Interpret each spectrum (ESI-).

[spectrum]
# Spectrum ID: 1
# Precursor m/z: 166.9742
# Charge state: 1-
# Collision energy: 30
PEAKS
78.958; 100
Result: Tentative composition C3H4O6P-. Another ion of the same compound would help confirm this. Confidence 0.60. Retention 292 s.
Assigned peaks: 78.958 O3P- (C3H4O3 lost)

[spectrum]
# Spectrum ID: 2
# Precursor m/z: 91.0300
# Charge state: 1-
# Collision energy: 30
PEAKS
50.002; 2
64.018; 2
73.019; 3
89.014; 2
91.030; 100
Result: Tentative composition C5H3N2-. Retention 377 s.

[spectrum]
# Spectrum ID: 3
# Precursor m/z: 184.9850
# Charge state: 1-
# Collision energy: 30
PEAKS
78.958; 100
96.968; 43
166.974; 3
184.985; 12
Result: [M-H]- of C3H7O7P; best candidate, uncertain: 3-phosphoglyceric acid, O=C(O)C(O)COP(=O)(O)O. Confidence 0.59. Retention 291 s.
Assigned peaks: 78.958 O3P-; 96.968 H2O4P- (C3H4O3 lost); 184.985 precursor
Possible structures for C3H7O7P [M-H]- (probability): 3-phosphoglyceric acid, O=C(O)C(O)COP(=O)(O)O 0.59; 2-phosphoglyceric acid, O=C(O)C(CO)OP(=O)(O)O 0.22; phosphono 2,3-dihydroxypropanoate, O=C(OP(=O)(O)O)C(O)CO 0.03; something else 0.16

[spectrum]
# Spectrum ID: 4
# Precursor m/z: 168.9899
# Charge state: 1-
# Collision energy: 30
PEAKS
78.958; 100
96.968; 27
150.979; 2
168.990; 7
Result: Likely Glyceraldehyde 3-phosphate, O=CC(O)COP(=O)(O)O (C3H7O6P, [M-H]-). Confidence 0.74. Retention 285 s.
Assigned peaks: 78.958 O3P- metaphosphate; 96.968 H2O4P- dihydrogen phosphate; 168.990 precursor
Possible structures for C3H7O6P [M-H]- (probability): Glyceraldehyde 3-phosphate, O=CC(O)COP(=O)(O)O 0.74; something else 0.26

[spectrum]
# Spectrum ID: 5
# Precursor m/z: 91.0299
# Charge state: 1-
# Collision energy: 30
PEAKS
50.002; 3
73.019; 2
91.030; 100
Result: Ion C5H3N2-, likely [M-H]- of C5H4N2; structure open. This scan alone may not settle the call. Confidence 0.92. Retention 366 s.
Assigned peaks: 50.002 C3N- (C2H3N lost); 91.030 precursor
Possible structures for C5H4N2 [M-H]- (probability): Pyrrole-2-carbonitrile, N#Cc1ccc[nH]1 0.31; 1H-pyrrole-3-carbonitrile, N#Cc1cc[nH]c1 0.05; pent-2-enedinitrile, N#CC=CCC#N 0.03; something else 0.61

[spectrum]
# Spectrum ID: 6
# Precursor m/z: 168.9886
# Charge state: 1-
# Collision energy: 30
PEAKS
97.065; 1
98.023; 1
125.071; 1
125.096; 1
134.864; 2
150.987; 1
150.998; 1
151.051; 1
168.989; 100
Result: Reads as inorganic or metal-containing ion. This scan alone may not settle the call. Confidence 0.78. Retention 199 s.

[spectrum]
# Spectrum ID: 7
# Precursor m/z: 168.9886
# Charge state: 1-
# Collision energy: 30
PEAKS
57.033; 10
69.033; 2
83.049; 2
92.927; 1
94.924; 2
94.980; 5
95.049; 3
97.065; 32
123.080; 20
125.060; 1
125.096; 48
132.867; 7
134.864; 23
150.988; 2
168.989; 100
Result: Reads as inorganic or metal-containing ion. This scan alone may not settle the call. Confidence 0.78. Retention 127 s.

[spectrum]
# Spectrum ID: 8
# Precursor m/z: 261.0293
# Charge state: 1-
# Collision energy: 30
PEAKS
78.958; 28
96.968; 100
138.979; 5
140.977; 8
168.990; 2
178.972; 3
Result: Reads as inorganic or metal-containing ion. This scan alone may not settle the call. Confidence 0.78. Retention 292 s.

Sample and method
Source: Homo sapiens
Mass spectrometer: Thermo Q Exactive Plus Orbitrap
Method: HILIC amide, negative mode, 1,2-13C-glucose labelling
Genotype: doxycycline-inducible NRF2 knockdown (shNRF2)
Material: cultured cells
Strain: A549
Sample: cell type: shNRF2-Luciferase; chromatography: HILIC; XBridge BEH Amide (100 x 2.1mm,2.5um)
Data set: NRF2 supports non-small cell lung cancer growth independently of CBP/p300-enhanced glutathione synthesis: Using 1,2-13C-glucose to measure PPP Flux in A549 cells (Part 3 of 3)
